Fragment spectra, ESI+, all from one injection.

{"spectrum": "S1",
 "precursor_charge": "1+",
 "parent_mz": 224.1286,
 "ms2": [[79.054, 5, "C6H7+"], [85.029, 6, "C4H5O2+"], [93.070, 15, "C7H9+"], [97.029, 8, "C5H5O2+"], [111.044, 5, "C6H7O2+"], [121.065, 6, "C8H9O+"], [137.964, 6], [155.975, 14], [156.982, 5], [157.049, 7], [165.055, 16, "C9H9O3+ loss of C3H9N"], [171.065, 9], [177.956, 8], [178.086, 8, "C10H12NO2+ loss of C2H6O"], [189.075, 5], [200.972, 10], [206.082, 13], [224.128, 100, "precursor"]]}
Result: Ion formula probably C12H18NO3+. (p = 0.68). RT 0.9 min.

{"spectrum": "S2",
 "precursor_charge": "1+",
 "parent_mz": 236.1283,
 "ms2": [[83.049, 1, "C5H7O+"], [97.065, 2, "C6H9O+"], [155.107, 9, "C9H15O2+ loss of C4H3NO"], [159.065, 10], [172.112, 8, "C12H14N+ loss of CH2O2 + H2O"], [173.118, 3], [174.128, 4, "C12H16N+ loss of CH2O3"], [176.108, 2, "C11H14NO+ loss of C2H4O2"], [177.056, 1], [177.102, 2], [190.087, 2, "C11H12NO2+ loss of C2H6O"], [190.123, 4, "C12H16NO+ loss of CH2O2"], [192.101, 1], [200.107, 22, "C13H14NO+ loss of 2 H2O"], [218.082, 5], [218.118, 32, "C13H16NO2+ loss of H2O"], [218.153, 2], [236.128, 100, "precursor"]]}
Result: Ion C13H18NO3+, likely [M+H]+ of C13H17NO3; structure open. (p = 0.88). RT 2.4 min.
Ranked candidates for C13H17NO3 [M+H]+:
- Virosine B, O=C1C=C2CC3C(O)CC2(O1)C1CCCCN31 (0.08)
- O=C1C=C2CC(O)C3CC2(O1)C1CCCCN31 (0.04)
- other (0.88)

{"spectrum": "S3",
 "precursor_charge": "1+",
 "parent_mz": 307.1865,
 "ms2": [[83.049, 9, "C5H7O+"], [122.060, 9, "C7H8NO+"], [123.080, 19, "C8H11O+"], [124.076, 11, "C7H10NO+"], [126.055, 57, "C6H8NO2+"], [152.071, 17, "C8H10NO2+"], [168.066, 68, "C8H10NO3+"], [184.097, 29], [226.108, 100, "C11H16NO4+ loss of C2H11NO2"], [244.095, 9], [261.123, 26], [262.106, 10], [262.130, 20, "C11H20NO6+ loss of C2H7N"], [263.137, 10], [272.091, 9], [289.119, 72], [289.155, 31], [290.102, 16]]}
Result: Ion formula probably C13H27N2O6+. (p = 0.53). RT 3.0 min.

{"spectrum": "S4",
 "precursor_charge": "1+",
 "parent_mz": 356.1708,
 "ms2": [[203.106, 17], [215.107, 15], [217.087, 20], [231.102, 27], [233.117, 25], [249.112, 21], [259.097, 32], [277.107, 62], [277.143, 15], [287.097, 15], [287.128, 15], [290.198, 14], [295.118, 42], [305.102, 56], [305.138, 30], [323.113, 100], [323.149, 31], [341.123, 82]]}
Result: Ion formula probably C17H26NO7+. RT 3.7 min.

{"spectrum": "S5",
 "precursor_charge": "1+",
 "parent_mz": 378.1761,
 "ms2": [[83.049, 22, "C5H7O+"], [100.076, 11, "C5H10NO+"], [110.060, 12, "C6H8NO+"], [111.044, 44, "C6H7O2+"], [125.060, 9, "C7H9O2+"], [128.070, 12, "C6H10NO2+"], [142.087, 24, "C7H12NO2+"], [152.070, 10, "C8H10NO2+"], [160.097, 23, "C7H14NO3+"], [170.081, 14, "C8H12NO3+"], [184.097, 7, "C9H14NO3+"], [202.107, 100, "C9H16NO4+"], [297.097, 8, "C14H17O7+ loss of C2H11NO2"], [307.118, 7, "C16H19O6+ loss of H9NO3"], [325.091, 6], [325.128, 7, "C16H21O7+ loss of 2 H2O + NH3"], [360.147, 7], [361.140, 7]]}
Result: Ion formula probably C16H28NO9+. (p = 0.75). RT 3.7 min.

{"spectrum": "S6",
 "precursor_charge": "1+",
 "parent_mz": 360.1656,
 "ms2": [[153.091, 16, "C9H13O2+"], [191.106, 20, "C12H15O2+"], [219.102, 26, "C13H15O3+"], [233.118, 31, "C14H17O3+"], [243.102, 19, "C15H15O3+"], [247.096, 18, "C14H15O4+"], [261.113, 60, "C15H17O4+ loss of CH9NO4"], [265.107, 25, "C14H17O5+ loss of C2H9NO3"], [279.088, 26], [279.124, 75, "C15H19O5+ loss of CH7NO3"], [289.109, 36], [297.098, 33], [297.135, 46, "C15H21O6+ loss of CH5NO2"], [307.119, 78, "C16H19O6+ loss of 2 H2O + NH3"], [307.155, 24], [325.092, 37], [325.130, 100], [343.140, 37, "C16H23O8+ loss of NH3"]]}
Result: Ion C16H26NO8+, likely [M+NH4]+ of C16H22O8; structure open. (p = 0.98). RT 4.1 min.

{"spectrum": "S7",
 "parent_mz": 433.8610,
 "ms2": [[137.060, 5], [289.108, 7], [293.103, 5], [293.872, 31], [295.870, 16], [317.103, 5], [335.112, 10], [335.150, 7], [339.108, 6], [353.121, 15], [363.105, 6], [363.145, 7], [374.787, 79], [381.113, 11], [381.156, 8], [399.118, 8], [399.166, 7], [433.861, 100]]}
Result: Precursor loses C3H9N to 374.787. Small ions: 137.060 C8H9O2+. RT 4.2 min.

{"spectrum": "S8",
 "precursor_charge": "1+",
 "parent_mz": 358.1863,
 "ms2": [[189.091, 18, "C12H13O2+"], [203.106, 22], [217.123, 19, "C14H17O2+"], [231.102, 38, "C14H15O3+"], [231.138, 23, "C15H19O2+"], [249.112, 27, "C14H17O4+"], [259.097, 27, "C15H15O4+ loss of C2H13NO3"], [259.134, 39, "C16H19O3+ loss of CH9NO4"], [277.107, 50, "C15H17O5+ loss of C2H11NO2"], [277.143, 68, "C16H21O4+ loss of CH7NO3"], [287.128, 25, "C17H19O4+ loss of H9NO3"], [295.118, 48, "C15H19O6+ loss of C2H9NO"], [305.102, 43], [305.138, 55, "C17H21O5+ loss of 2 H2O + NH3"], [323.112, 100], [323.149, 85, "C17H23O6+ loss of H2O + NH3"], [341.123, 57], [341.160, 34, "C17H25O7+ loss of NH3"]]}
Result: Ion C17H28NO7+, likely [M+NH4]+ of C17H24O7; structure open. (p = 0.87). RT 4.4 min.

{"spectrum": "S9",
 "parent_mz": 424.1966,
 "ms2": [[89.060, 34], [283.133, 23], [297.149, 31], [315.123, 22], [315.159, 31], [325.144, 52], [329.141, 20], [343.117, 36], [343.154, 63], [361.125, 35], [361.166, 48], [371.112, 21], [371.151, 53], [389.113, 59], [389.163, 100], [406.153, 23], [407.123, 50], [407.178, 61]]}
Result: Ion C21H30NO8+, likely [M+NH4]+ of C21H26O8; structure open. RT 5.1 min.

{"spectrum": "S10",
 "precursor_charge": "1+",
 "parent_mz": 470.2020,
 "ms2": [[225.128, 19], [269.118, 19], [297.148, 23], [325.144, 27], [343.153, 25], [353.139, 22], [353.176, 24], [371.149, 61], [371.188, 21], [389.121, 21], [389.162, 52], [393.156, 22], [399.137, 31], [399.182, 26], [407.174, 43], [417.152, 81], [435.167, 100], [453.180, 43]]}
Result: Ion C22H32NO10+, likely [M+NH4]+ of C22H28O10; structure open. RT 5.3 min.

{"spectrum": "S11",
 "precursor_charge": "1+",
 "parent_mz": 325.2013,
 "ms2": [[107.086, 34, "C8H11+"], [145.101, 24, "C11H13+"], [159.117, 35, "C12H15+"], [161.096, 24, "C11H13O+"], [165.091, 47, "C10H13O2+"], [173.096, 25, "C12H13O+"], [187.112, 44], [203.143, 43, "C14H19O+"], [205.123, 100, "C13H17O2+"], [215.107, 28], [219.102, 27], [233.118, 60], [249.150, 35], [251.128, 73, "C14H19O4+ loss of C4H10O"], [261.148, 32, "C16H21O3+ loss of C2H8O2"], [289.143, 30], [307.154, 95], [325.199, 28, "precursor"]]}
Result: Ion C18H29O5+, likely [M+H]+ of C18H28O5; structure open. (p = 0.84). RT 5.8 min.

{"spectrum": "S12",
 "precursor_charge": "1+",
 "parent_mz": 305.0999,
 "ms2": [[81.070, 5, "C6H9+"], [83.049, 7, "C5H7O+"], [119.085, 6, "C9H11+"], [121.065, 5, "C8H9O+"], [157.102, 8, "C12H13+"], [171.117, 7], [175.112, 5, "C12H15O+"], [185.133, 5], [199.149, 6], [227.144, 6], [231.140, 5], [241.122, 5], [241.159, 7], [259.134, 7], [259.169, 7], [287.128, 9], [287.165, 13], [305.100, 100, "precursor"]]}
Result: Ion formula probably C14H18NaO6+. (p = 0.53). RT 6.9 min.

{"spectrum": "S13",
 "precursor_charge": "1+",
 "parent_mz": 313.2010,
 "ms2": [[95.049, 100, "C6H7O+"], [95.086, 4, "C7H11+"], [97.065, 7, "C6H9O+"], [107.086, 5, "C8H11+"], [109.102, 4, "C8H13+"], [113.060, 27, "C6H9O2+"], [119.085, 8, "C9H11+"], [121.102, 14, "C9H13+"], [145.102, 7, "C11H13+"], [147.081, 5, "C10H11O+"], [159.117, 4, "C12H15+"], [161.133, 7, "C12H17+"], [163.112, 4, "C11H15O+"], [169.086, 5, "C9H13O3+"], [185.132, 7, "C14H17+"], [187.097, 13, "C9H15O4+"], [203.144, 11, "C14H19O+"], [221.153, 13, "C14H21O2+ loss of C3H8O3"]]}
Result: Ion C17H29O5+, likely [M+H]+ of C17H28O5; structure open. (p = 0.86). RT 7.0 min.

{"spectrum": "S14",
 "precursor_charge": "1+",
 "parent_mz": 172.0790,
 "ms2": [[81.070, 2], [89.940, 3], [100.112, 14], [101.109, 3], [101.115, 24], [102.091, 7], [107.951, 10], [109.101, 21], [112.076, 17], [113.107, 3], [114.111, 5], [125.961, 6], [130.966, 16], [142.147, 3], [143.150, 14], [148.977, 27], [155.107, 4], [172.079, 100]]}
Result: Small ions: 112.076 C6H10NO+, 109.101 C8H13+, 100.112 C6H14N+, 81.070 C6H9+. RT 7.6 min.

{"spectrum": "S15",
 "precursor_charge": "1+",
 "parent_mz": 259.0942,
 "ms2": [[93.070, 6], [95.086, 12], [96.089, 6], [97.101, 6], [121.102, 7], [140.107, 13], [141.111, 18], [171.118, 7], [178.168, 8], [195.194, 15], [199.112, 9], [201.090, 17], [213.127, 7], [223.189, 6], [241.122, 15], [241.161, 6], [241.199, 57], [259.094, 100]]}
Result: Ion C13H16NaO4+, likely [M+Na]+ of C13H16O4; structure open. RT 8.2 min.

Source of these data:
Source given for the study: environmental samples
Mass spectrometer: Q Exactive
Material: reef water dissolved organic matter
Setting: coral reef
Title: Moorea2021 Diel PearlJam Recharge
MassIVE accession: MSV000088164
